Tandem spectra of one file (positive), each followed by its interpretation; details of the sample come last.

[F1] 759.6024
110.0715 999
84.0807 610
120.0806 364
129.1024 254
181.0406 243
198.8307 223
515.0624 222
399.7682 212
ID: Low-mass fragments fit 129.1024 C6H13N2O+, 120.0806 C8H10N+, 110.0715 C5H8N3+, 84.0807 C5H10N+. Often a marker: 120.0806 (phenylalanine immonium), 110.0715 (histidine immonium), 84.0807 (lysine or pipecolate immonium); isomers are possible. The spectrum may be mixed. Retention time: 805 s. CE 50.

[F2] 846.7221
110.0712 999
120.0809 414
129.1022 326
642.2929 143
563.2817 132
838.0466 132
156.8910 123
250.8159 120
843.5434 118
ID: Low-mass fragments fit 129.1022 C6H13N2O+, 120.0809 C8H10N+, 110.0712 C5H8N3+. Often a marker: 120.0809 (phenylalanine immonium), 110.0712 (histidine immonium); isomers are possible. The spectrum may be mixed. Retention time: 804 s. CE 50.

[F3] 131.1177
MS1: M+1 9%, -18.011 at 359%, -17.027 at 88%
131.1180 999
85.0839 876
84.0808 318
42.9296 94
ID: Ion formula C6H15N2O+; adduct and structure open. Retention time: 805 s. CE 50.

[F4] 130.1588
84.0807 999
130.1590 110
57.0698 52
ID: Ion formula probably C8H20N+. Some main peaks are unassigned, so the spectrum may be mixed. The spectrum may be mixed. Retention time: 805 s. CE 50.

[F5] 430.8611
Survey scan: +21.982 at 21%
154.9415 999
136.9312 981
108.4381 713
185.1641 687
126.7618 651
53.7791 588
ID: Likely inorganic or metal-containing ion. This scan alone may not settle the call. Retention time: 805 s. CE 50.

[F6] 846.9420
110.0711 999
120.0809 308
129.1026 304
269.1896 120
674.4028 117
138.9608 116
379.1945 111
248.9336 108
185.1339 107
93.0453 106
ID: Low-mass fragments fit 129.1026 C6H13N2O+, 120.0809 C8H10N+, 110.0711 C5H8N3+. Often a marker: 120.0809 (phenylalanine immonium), 110.0711 (histidine immonium); isomers are possible. The spectrum may be mixed. Retention time: 805 s. CE 50.

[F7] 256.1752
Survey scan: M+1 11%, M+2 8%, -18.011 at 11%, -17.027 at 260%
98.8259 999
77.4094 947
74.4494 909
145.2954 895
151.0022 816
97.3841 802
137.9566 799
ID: Ion formula C10H26NO6+; adduct and structure open. This ion alone may not settle the call. Some main peaks are unassigned, so the spectrum may be mixed. Retention time: 805 s. CE 50.

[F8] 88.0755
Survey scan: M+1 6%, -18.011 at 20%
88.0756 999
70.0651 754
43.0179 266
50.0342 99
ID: Ion C4H10NO+, likely [M+H]+ of C4H9NO; structure open. Retention time: 806 s. CE 50.
Structure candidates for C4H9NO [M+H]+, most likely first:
2-(1-Aziridinyl)ethanol, OCCN1CC1: 32%
none of these: 68%
Annotated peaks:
m/z 43.0179 C2H3O+
m/z 70.0651 C4H8N+
m/z 88.0756 C4H10NO+ precursor

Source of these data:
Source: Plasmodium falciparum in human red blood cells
MS platform: Thermo Orbitrap Exploris 240
Run details: material: red blood cells; health: infected; time: 8 h; dose: 41 µM; strain: PfD7-GFP; chromatography: HILIC; Atlantis Premier BEH Z-HILIC (100 x 2.1mm, 1.7um)
Project: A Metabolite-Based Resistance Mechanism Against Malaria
